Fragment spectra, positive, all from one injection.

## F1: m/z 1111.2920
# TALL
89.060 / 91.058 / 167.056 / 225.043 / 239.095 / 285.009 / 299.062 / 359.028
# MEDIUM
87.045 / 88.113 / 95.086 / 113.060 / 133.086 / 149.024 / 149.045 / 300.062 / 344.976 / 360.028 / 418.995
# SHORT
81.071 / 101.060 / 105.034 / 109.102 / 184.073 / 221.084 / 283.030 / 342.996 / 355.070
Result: Reads as siloxane background ion. tR 58.3 min.

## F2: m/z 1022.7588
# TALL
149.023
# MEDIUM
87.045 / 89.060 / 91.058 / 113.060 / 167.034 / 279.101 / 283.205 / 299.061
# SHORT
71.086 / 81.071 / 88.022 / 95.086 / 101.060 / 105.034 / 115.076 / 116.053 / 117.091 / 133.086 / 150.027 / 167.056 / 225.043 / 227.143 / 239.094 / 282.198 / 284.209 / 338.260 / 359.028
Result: Fragments with one fitting formula: 89.060 C4H9O2+, 87.045 C4H7O2+, 81.071 C6H9+, 71.086 C5H11+. Commonly read as 89.060 (polyethylene glycol unit), though other structures fit. tR 58.3 min.

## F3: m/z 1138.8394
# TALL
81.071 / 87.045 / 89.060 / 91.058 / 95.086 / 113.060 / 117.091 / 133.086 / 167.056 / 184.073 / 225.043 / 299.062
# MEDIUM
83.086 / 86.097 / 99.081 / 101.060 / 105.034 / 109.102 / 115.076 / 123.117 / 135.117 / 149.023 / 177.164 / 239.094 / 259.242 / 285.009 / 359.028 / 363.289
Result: Fragments with one fitting formula: 89.060 C4H9O2+, 87.045 C4H7O2+, 86.097 C5H12N+, 83.086 C6H11+, 81.071 C6H9+. Commonly read as 89.060 (polyethylene glycol unit), though other structures fit. tR 58.3 min.

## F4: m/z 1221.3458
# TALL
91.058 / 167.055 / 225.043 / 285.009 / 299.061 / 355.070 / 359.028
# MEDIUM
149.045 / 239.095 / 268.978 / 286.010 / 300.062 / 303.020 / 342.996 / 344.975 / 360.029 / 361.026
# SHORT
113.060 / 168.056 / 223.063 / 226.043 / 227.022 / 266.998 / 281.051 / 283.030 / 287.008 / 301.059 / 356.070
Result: Reads as siloxane background ion. tR 58.3 min.

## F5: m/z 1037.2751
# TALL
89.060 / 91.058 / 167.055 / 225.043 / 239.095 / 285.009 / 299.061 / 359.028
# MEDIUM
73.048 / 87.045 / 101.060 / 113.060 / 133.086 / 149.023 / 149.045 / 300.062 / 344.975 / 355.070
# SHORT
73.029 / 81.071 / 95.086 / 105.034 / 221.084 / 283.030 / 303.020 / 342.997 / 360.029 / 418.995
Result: Reads as siloxane background ion. tR 58.3 min.

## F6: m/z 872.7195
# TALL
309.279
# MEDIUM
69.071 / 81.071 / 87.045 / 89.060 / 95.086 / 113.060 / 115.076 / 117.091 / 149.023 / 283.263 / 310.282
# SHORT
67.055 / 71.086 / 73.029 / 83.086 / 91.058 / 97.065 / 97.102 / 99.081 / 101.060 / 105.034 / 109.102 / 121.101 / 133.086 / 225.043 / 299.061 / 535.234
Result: Fragments with one fitting formula: 97.102 C7H13+, 89.060 C4H9O2+, 87.045 C4H7O2+, 83.086 C6H11+, 81.071 C6H9+, 73.029 C3H5O2+, 71.086 C5H11+, 69.071 C5H9+, 67.055 C5H7+. Commonly read as 89.060 (polyethylene glycol unit), though other structures fit. tR 58.4 min.

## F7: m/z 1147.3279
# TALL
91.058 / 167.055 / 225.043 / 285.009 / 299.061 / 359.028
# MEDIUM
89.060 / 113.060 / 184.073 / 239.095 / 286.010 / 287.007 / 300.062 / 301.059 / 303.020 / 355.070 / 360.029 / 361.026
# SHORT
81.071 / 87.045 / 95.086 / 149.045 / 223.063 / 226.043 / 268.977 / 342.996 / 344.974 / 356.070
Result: Reads as siloxane background ion. tR 58.4 min.

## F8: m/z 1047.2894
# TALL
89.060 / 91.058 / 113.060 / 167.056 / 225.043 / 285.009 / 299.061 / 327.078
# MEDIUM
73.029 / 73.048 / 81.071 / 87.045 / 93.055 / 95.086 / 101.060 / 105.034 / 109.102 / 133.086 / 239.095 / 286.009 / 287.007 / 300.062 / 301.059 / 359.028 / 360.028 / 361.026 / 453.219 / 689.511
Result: Fragments with one fitting formula: 93.055 C3H9O3+, 89.060 C4H9O2+, 87.045 C4H7O2+, 81.071 C6H9+, 73.029 C3H5O2+. Commonly read as 89.060 (polyethylene glycol unit), though other structures fit. tR 58.4 min.

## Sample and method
Sample origin: Theonella swinhoei
Instrument: Q Exactive
Study design: Extracts of whole Theonella swinhoei (yellow chemotype) sponge were compared with two Entotheonella-enriched cell fractions obtained by differential centrifugation. The aim is to link the sponge's polyketides and modified peptides to the Entotheonella symbiont.
Strain: yellow chemotype
Dataset: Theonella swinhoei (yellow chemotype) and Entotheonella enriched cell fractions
